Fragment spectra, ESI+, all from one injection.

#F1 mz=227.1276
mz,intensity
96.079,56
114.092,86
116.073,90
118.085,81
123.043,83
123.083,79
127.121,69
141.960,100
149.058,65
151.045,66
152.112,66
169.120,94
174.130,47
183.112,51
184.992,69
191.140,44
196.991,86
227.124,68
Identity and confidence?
Small ions: 118.085 C5H12NO2+. It comes off at 1.7 min.

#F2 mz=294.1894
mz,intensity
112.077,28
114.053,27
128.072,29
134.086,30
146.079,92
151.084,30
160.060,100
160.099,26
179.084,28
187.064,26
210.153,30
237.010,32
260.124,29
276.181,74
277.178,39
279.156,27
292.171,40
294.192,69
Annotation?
Tentative composition C13H28NO6+. A better scan would help confirm this. Much of the strong signal is not assigned to this ion. It comes off at 2.2 min.

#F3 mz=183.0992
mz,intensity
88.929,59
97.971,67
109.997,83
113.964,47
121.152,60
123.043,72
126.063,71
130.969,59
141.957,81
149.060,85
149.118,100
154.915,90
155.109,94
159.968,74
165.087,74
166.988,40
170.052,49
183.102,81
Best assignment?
Tentative composition C6H11N6O+. A better scan would help confirm this. Much of the strong signal is not assigned to this ion. It comes off at 2.8 min.

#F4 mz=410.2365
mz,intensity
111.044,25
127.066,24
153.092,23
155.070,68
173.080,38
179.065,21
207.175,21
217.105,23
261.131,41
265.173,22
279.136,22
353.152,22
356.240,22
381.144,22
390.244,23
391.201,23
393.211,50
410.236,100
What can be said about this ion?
Tentative composition C18H36NO9+. A better scan would help confirm this. It comes off at 3.5 min.

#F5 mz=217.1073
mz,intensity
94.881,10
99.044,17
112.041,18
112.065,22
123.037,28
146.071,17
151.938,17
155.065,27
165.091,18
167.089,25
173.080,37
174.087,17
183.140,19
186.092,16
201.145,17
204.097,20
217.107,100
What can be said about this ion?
Tentative composition C10H17O5+. Another ion of the same compound would help confirm this. Much of the strong signal is not assigned to this ion. It comes off at 4.0 min.

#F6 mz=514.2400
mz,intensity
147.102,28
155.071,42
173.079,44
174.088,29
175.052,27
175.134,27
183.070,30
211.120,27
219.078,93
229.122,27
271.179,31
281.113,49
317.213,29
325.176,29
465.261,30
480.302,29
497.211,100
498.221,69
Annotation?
Losses from the precursor: NH3 to 497.211. It comes off at 4.1 min.

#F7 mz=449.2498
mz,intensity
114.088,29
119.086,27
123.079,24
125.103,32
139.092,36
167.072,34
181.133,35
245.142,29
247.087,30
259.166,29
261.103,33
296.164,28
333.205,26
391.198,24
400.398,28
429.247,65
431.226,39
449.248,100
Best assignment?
Tentative composition C23H38NaO7+. Another ion of the same compound would help confirm this. Much of the strong signal is not assigned to this ion. It comes off at 4.4 min.

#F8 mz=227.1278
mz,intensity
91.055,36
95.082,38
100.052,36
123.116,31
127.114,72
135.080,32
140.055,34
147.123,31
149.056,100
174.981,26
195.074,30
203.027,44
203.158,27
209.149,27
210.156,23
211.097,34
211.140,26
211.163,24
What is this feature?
Tentative composition C12H19O4+. A better scan would help confirm this. Much of the strong signal is not assigned to this ion. It comes off at 4.5 min.

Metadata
Study organism: Homo sapiens
Instrument: maXis
Preparation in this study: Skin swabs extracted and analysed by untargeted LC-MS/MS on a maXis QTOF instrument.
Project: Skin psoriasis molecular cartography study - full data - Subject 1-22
Keywords: Skin, Psoriasis
